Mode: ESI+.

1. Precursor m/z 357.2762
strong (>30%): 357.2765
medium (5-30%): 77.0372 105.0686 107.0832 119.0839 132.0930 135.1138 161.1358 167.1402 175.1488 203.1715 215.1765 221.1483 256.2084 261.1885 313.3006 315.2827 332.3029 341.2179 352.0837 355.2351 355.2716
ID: Best ion formula, uncertain: C24H37O2+. This scan alone may not settle the call. RT = 7.6 min

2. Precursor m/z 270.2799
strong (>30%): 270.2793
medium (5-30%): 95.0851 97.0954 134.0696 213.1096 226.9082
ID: Best ion formula, uncertain: C17H36NO+. This scan alone may not settle the call. RT = 7.6 min

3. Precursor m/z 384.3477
strong (>30%): 338.3432 [C22H44NO+ (loss of CH2O2)]
medium (5-30%): 97.1014 [C7H13+] 321.3173 339.3447 340.3521
weak (<5%): 97.9387 109.1026 226.2131 265.2542 303.3056 304.3185
ID: Ion C23H46NO3+, likely [M+H]+ of C23H45NO3; structure open. This scan alone may not settle the call. (p = 0.71). RT = 7.7 min

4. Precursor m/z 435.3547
strong (>30%): 98.9848
medium (5-30%): 85.1043 116.9935 179.0027 291.8168 344.8295 367.3281 [C20H44N2NaO2+ (loss of C4H4O)]
weak (<5%): 433.2653
ID: Best ion formula, uncertain: C24H48N2NaO3+. This scan alone may not settle the call. (p = 0.69). RT = 7.7 min.
Possible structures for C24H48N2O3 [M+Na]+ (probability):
33% 2-amino-6-(octadecanoylamino)hexanoic acid, CCCCCCCCCCCCCCCCCC(=O)NCCCCC(N)C(=O)O
67% something else

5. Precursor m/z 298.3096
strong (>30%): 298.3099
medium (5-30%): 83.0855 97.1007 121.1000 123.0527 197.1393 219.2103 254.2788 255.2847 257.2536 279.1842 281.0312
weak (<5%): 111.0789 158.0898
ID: Ion formula C19H40NO+; adduct and structure open. This scan alone may not settle the call. RT = 7.9 min

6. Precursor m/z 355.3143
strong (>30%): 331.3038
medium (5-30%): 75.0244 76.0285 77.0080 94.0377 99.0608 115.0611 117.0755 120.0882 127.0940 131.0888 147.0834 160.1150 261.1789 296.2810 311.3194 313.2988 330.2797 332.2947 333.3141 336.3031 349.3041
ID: No annotation. RT = 8.0 min

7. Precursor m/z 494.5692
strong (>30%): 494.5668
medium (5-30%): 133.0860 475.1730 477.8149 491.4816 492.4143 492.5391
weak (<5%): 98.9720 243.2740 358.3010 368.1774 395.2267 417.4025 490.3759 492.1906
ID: Best ion formula, uncertain: C34H72N+. This scan alone may not settle the call. RT = 8.0 min

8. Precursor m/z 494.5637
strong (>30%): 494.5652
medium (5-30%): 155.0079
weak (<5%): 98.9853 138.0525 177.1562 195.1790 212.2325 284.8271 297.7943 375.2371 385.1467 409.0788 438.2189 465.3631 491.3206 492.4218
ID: Best ion formula, uncertain: C34H72N+. This scan alone may not settle the call. RT = 8.0 min

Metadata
Instrument: maXis
Study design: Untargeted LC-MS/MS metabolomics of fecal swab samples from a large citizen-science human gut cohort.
Run type: blank
Title: AmericanGut3K dataset
